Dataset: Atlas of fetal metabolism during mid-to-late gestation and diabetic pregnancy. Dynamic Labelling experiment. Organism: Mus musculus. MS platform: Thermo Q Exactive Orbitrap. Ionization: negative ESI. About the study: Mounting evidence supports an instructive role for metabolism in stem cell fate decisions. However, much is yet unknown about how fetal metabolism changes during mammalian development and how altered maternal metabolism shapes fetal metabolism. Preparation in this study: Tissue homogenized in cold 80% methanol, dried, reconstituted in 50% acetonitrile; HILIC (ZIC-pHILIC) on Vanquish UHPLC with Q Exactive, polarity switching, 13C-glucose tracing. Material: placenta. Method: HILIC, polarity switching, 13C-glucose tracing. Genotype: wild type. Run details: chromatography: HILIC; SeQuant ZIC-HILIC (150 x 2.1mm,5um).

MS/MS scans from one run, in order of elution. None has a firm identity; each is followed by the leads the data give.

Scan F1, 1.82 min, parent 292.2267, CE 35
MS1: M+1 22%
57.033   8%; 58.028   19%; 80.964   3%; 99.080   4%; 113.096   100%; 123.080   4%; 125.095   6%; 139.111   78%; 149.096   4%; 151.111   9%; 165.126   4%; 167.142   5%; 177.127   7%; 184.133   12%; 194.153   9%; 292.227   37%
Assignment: Composition C18H30NO2-; not identified further. Much of the strong signal is not assigned to this ion.

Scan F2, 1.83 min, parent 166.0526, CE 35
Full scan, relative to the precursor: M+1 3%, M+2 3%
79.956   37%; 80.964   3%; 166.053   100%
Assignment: Reads as inorganic or metal-containing ion. A better scan would help confirm this.

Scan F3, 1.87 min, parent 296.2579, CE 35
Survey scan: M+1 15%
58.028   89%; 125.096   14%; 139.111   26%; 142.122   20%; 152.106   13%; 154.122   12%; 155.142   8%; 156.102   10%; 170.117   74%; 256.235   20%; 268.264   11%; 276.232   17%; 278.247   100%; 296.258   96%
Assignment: A weak lead: FA 18:1;O amide, C18H35NO2, [M-H]-.

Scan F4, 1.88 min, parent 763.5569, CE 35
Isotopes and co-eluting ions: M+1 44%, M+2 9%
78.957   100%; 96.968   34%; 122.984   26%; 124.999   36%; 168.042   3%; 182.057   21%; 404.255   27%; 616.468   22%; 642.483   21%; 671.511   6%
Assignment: Best ion formula, uncertain: C40H80N2O9P-. Much of the strong signal is not assigned to this ion.

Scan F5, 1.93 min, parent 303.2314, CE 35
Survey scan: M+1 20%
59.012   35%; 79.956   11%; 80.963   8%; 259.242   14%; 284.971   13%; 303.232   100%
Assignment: Composition C20H31O2-; not identified further.

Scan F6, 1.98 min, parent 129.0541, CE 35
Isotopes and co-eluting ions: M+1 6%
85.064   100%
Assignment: Likely formula C6H10O3 ([M-H]-, ion C6H9O3-).

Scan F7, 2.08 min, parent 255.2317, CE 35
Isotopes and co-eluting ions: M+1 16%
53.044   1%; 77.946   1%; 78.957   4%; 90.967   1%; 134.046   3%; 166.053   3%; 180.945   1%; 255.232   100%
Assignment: Best ion formula, uncertain: C16H31O2-.

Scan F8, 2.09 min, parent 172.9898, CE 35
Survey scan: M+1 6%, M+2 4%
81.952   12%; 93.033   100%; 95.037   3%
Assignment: Composition C6H5O4S-; not identified further. A better scan would help confirm this. Much of the strong signal is not assigned to this ion.

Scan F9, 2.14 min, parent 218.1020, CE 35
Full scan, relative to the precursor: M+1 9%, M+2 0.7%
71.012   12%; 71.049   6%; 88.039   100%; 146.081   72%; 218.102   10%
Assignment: pantothenic acid, CC(C)(CO)C(O)C(=O)NCCC(=O)O; C9H17NO5, [M-H]-. No standard was run.

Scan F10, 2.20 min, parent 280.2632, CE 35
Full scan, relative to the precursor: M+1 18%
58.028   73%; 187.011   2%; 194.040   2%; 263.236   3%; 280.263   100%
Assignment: Best ion formula, uncertain: C18H34NO-.

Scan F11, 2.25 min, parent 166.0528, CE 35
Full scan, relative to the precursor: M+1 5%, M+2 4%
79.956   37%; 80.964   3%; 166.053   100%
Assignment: Reads as inorganic or metal-containing ion. A better scan would help confirm this.

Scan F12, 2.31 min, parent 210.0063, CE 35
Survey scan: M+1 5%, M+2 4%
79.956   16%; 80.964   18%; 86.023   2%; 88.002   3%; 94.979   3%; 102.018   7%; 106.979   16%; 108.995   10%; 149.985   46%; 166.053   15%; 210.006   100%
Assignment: Best ion formula, uncertain: C5H8NO6S-. This spectrum alone may not be enough to confirm it.

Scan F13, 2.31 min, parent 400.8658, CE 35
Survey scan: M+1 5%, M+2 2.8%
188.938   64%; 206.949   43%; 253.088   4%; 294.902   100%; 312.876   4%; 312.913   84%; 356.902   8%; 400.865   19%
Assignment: Reads as inorganic or metal-containing ion.

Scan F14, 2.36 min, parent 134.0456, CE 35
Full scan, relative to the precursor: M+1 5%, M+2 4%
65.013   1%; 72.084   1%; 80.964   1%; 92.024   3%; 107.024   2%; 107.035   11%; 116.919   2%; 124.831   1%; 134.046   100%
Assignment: Precursor loses HCN to 107.035. Fragments with one fitting formula: 107.035 C3H7O4-. Tentative formulas, best first: C4H8NO4- (score 0.31, explains 30%). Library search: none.

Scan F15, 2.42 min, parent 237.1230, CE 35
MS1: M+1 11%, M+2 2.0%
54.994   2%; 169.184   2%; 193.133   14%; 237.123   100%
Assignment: Best ion formula, uncertain: C12H17N2O3-. A better scan would help confirm this.

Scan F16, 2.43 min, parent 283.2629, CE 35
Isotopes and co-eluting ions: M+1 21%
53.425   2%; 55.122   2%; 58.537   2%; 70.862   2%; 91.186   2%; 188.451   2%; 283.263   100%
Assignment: Composition C18H35O2-; not identified further. A better scan would help confirm this.
